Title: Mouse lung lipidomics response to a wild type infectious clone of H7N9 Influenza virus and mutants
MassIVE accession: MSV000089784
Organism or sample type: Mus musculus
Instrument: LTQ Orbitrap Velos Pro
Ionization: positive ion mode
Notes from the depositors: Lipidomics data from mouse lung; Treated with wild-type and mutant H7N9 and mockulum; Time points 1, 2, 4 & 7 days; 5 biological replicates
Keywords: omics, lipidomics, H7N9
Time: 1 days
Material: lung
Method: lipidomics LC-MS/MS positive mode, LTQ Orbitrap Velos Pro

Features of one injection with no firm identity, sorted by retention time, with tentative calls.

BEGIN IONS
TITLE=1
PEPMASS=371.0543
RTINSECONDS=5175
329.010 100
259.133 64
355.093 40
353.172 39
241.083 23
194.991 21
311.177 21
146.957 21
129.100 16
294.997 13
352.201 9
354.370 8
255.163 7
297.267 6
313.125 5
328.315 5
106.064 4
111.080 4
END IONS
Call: Reads as metal adduct ion. A better scan would help confirm this. (p = 0.76)

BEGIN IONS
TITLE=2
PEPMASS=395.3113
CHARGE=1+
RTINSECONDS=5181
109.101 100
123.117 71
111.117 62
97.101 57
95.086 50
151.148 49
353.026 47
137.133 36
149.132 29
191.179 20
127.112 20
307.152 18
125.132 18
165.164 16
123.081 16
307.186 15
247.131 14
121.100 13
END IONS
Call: By mass alone: 165.164 C12H21+, 151.148 C11H19+, 149.132 C11H17+, 137.133 C10H17+, 127.112 C8H15O+, 125.132 C9H17+, 123.117 C9H15+, 123.081 C8H11O+, 111.117 C8H15+, 109.101 C8H13+, 97.101 C7H13+, 95.086 C7H11+.

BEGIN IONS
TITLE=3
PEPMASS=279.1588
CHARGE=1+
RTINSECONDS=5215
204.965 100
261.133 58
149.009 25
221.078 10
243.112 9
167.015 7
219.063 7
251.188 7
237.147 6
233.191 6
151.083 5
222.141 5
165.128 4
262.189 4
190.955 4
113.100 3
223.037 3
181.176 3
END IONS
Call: Ion formula C16H23O4+; adduct and structure open. A better scan would help confirm this. Some main peaks are unassigned, so the spectrum may be mixed.

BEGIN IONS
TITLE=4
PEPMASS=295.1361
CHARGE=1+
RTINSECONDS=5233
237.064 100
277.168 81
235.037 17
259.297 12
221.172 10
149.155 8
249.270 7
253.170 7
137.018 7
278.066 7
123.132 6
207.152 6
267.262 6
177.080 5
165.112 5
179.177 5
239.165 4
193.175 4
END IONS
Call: Reads as siloxane background ion. A better scan would help confirm this. (p = 0.93)

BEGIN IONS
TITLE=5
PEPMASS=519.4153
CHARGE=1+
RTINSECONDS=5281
501.408 100 C31H53N2O3+
519.415 88 C31H55N2O4+ precursor
459.429 25
502.440 22
461.305 21
445.277 16
387.290 13 C25H39O3+
503.315 12
483.465 11
255.092 11
313.198 10
327.195 10
473.493 9
431.345 9
389.248 8
500.461 8
475.460 8
420.474 7
END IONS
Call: Best ion formula, uncertain: C31H55N2O4+. (p = 0.64)

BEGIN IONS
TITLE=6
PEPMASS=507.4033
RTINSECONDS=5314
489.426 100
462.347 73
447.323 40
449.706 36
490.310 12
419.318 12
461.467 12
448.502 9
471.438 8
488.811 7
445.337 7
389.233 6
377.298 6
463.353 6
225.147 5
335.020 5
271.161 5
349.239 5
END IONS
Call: Best ion formula, uncertain: C31H55O5+. A better scan would help confirm this. Some main peaks are unassigned, so the spectrum may be mixed.

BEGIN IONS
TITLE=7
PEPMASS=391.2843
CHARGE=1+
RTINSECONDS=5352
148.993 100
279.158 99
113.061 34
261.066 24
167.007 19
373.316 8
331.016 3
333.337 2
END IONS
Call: Ion formula C24H39O4+; adduct and structure open. A better scan would help confirm this. Some main peaks are unassigned, so the spectrum may be mixed.

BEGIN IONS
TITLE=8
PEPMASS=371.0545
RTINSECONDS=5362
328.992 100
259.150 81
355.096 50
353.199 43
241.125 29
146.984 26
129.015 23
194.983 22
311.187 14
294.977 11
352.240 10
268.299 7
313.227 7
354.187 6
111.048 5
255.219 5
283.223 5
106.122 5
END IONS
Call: Reads as metal adduct ion. A better scan would help confirm this. (p = 0.73)

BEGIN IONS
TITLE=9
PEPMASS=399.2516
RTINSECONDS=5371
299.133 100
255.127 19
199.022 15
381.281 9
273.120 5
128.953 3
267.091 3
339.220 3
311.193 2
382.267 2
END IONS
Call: Ion formula C18H40O7P+; adduct and structure open. A better scan would help confirm this. Some main peaks are unassigned, so the spectrum may be mixed.

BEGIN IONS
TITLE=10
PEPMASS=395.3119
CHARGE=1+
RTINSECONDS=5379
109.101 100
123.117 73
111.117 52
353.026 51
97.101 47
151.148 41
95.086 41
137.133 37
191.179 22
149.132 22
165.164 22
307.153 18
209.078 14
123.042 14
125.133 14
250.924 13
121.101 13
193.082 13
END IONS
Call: By mass alone: 165.164 C12H21+, 151.148 C11H19+, 149.132 C11H17+, 137.133 C10H17+, 125.133 C9H17+, 123.117 C9H15+, 121.101 C9H13+, 111.117 C8H15+, 109.101 C8H13+, 97.101 C7H13+, 95.086 C7H11+.

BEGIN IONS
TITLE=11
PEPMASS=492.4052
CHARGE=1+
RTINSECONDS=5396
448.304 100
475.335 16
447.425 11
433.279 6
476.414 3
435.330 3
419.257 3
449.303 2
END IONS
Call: Best ion formula, uncertain: C30H54NO4+. A better scan would help confirm this. Some main peaks are unassigned, so the spectrum may be mixed.

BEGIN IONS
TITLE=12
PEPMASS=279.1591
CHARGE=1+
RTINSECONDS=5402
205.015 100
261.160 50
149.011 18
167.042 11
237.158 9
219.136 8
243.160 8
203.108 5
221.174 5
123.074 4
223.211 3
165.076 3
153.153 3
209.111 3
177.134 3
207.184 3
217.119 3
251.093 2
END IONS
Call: Ion formula C16H23O4+; adduct and structure open. A better scan would help confirm this. Some main peaks are unassigned, so the spectrum may be mixed.

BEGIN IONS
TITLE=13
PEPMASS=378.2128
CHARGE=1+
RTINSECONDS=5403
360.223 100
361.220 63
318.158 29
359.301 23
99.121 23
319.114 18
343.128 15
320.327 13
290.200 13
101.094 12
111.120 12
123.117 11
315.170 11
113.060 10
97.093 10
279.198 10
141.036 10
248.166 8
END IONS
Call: By mass alone: 123.117 C9H15+, 113.060 C6H9O2+.
